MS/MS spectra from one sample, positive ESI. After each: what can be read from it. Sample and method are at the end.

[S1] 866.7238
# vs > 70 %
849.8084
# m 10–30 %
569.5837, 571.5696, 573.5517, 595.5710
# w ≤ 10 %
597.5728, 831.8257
Tentative composition C55H96NO6+. Some main peaks are unassigned, so the spectrum may be mixed. Retention 1560 s.

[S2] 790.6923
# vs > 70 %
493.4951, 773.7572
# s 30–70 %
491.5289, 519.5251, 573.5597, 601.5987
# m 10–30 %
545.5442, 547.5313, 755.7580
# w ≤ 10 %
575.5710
Ion formula C49H92NO6+; adduct and structure open. A better scan would help confirm this. Retention 1565 s.

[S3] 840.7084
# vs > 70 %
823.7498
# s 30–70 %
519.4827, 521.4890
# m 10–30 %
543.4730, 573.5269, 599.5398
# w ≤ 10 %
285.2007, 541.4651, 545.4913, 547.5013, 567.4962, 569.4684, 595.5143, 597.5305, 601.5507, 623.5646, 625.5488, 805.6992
Tentative composition C53H94NO6+. A better scan would help confirm this. Retention 1566 s.

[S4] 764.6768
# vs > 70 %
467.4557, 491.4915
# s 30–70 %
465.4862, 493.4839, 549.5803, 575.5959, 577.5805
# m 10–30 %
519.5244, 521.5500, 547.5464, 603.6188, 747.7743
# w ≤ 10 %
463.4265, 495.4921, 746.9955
Ion formula C47H90NO6+; adduct and structure open. A better scan would help confirm this. Retention 1572 s.

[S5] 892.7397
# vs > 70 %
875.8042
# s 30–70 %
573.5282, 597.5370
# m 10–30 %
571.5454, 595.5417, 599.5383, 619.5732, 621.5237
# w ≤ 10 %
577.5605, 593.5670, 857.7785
Tentative composition C57H98NO6+. Retention 1572 s.

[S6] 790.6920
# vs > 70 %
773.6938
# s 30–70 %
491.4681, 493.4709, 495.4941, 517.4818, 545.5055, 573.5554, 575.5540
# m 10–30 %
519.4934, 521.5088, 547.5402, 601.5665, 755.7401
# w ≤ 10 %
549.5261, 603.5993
Tentative composition C49H92NO6+. A better scan would help confirm this. Retention 1574 s.

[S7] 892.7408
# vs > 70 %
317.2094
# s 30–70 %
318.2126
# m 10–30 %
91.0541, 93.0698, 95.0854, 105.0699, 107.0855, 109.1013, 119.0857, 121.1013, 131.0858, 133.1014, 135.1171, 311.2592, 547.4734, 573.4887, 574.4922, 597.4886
Ion formula C57H98NO6+; adduct and structure open. Class: Glycerolipids. Retention 1581 s.
Peaks: 597.4886 = C39H65O4+ | 573.4887 = C37H65O4+ | 547.4734 = C35H63O4+ | 311.2592 = C19H35O3+ | 135.1171 = C10H15+ | 133.1014 = C10H13+ | 131.0858 = C10H11+ | 121.1013 = C9H13+ | 119.0857 = C9H11+ | 109.1013 = C8H13+ | 107.0855 = C8H11+ | 105.0699 = C8H9+ | 95.0854 = C7H11+ | 93.0698 = C7H9+ | 91.0541 = C7H7+

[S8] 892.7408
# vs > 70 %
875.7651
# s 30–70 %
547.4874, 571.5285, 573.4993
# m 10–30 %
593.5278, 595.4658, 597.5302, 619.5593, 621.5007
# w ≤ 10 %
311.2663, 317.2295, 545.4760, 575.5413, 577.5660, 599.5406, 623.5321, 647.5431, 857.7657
Tentative composition C57H98NO6+. Retention 1581 s.

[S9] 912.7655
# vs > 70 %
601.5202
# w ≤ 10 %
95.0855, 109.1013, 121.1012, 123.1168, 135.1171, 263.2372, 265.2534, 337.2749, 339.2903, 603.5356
Tentative composition C57H102NO7+. Retention 1584 s.
Peaks: 603.5356 = C39H71O4+ | 601.5202 = C39H69O4+ | 339.2903 = C21H39O3+ | 337.2749 = C21H37O3+ | 265.2534 = C18H33O+ | 263.2372 = C18H31O+ | 135.1171 = C10H15+ | 123.1168 = C9H15+ | 121.1012 = C9H13+ | 109.1013 = C8H13+ | 95.0855 = C7H11+

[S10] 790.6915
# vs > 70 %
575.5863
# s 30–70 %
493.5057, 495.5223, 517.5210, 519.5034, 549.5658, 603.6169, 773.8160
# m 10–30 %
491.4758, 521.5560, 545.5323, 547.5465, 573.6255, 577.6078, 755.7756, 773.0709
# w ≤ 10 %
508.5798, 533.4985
Ion formula C49H92NO6+; adduct and structure open. A better scan would help confirm this. Retention 1585 s.

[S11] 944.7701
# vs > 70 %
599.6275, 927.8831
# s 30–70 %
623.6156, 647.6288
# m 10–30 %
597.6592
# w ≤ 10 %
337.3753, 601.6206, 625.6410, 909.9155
Ion formula C61H102NO6+; adduct and structure open. A better scan would help confirm this. Some main peaks are unassigned, so the spectrum may be mixed. Retention 1591 s.

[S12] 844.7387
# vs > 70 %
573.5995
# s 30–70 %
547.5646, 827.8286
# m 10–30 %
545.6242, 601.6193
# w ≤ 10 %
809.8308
Tentative composition C53H98NO6+. Retention 1602 s.

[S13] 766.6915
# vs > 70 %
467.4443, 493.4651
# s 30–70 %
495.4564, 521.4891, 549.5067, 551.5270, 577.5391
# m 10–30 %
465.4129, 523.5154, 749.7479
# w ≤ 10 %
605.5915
Ion formula C47H92NO6+; adduct and structure open. A better scan would help confirm this. Retention 1604 s.

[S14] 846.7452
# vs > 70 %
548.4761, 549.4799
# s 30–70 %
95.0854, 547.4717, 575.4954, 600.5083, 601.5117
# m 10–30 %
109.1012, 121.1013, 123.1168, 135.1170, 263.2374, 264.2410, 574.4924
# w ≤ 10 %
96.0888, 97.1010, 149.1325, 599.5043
Ion formula C53H98NO6+; adduct and structure open. The selected precursor is its M+2 isotope peak. Retention 1607 s.

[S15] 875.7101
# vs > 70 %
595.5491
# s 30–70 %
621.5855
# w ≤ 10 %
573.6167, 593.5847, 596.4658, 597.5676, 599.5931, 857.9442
Ion formula C55H96NaO6+; adduct and structure open. A better scan would help confirm this. Retention 1609 s.

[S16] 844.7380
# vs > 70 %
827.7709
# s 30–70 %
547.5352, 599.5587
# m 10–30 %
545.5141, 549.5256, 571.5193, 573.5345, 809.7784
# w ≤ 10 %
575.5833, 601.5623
Ion formula C53H98NO6+; adduct and structure open. A better scan would help confirm this. Retention 1610 s.

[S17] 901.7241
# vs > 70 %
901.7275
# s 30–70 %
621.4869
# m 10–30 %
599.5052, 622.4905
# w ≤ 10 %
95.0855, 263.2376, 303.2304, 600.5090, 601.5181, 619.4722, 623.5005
Tentative composition C57H98NaO6+. Retention 1612 s.
Peaks: 901.7275 = C57H98NaO6+ (precursor) | 623.5005 = C39H68NaO4+ | 599.5052 = C39H67O4+ | 303.2304 = C18H32NaO2+ | 263.2376 = C18H31O+ | 95.0855 = C7H11+

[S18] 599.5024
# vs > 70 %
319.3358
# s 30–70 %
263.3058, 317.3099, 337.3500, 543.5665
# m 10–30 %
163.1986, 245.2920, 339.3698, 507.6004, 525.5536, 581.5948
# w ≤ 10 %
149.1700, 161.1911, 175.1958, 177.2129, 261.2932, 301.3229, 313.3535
Tentative composition C39H67O4+. A better scan would help confirm this. Retention 1613 s.

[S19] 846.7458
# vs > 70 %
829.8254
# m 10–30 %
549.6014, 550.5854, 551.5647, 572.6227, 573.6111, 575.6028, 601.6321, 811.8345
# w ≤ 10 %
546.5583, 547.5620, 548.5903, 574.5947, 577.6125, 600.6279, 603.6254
Ion formula C53H98NO6+; adduct and structure open. The selected precursor is its M+2 isotope peak. Retention 1615 s.

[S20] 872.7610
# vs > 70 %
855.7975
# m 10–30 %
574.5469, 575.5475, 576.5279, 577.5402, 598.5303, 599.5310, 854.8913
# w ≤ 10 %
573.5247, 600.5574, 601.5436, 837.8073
Ion formula C55H100NO6+; adduct and structure open. The selected precursor is its M+2 isotope peak. Retention 1617 s.

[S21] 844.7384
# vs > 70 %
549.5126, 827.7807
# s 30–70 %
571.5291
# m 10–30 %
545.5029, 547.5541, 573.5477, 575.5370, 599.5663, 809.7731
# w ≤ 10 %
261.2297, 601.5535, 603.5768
Tentative composition C53H98NO6+. Retention 1619 s.
Peaks: 599.5663 = C40H73NO2+• | 573.5477 = C35H73O5+ | 571.5291 = C35H71O5+

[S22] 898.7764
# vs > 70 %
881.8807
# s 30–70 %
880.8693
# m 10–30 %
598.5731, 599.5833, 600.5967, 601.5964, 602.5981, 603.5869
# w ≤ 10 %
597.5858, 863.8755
Tentative composition C57H102NO6+. The selected precursor is its M+2 isotope peak. Retention 1621 s.

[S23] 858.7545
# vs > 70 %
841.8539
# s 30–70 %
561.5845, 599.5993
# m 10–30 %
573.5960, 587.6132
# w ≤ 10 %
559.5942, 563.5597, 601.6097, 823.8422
Tentative composition C54H100NO6+. A better scan would help confirm this. Retention 1623 s.
Peaks: 599.5993 = C38H79O4+ | 587.6132 = C41H79O+ | 573.5960 = C40H77O+

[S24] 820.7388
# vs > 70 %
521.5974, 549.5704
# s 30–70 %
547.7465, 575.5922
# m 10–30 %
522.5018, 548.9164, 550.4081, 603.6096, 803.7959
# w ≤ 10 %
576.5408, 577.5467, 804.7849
Tentative composition C51H98NO6+. Retention 1628 s.

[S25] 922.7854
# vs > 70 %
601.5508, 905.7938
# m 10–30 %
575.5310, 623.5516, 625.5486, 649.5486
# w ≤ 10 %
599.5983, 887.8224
Tentative composition C59H104NO6+. Retention 1630 s.

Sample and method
MS platform: LTQ Velos ETD
Run type: pooled QC
Method: LC-MS/MS lipidomics positive mode
Project: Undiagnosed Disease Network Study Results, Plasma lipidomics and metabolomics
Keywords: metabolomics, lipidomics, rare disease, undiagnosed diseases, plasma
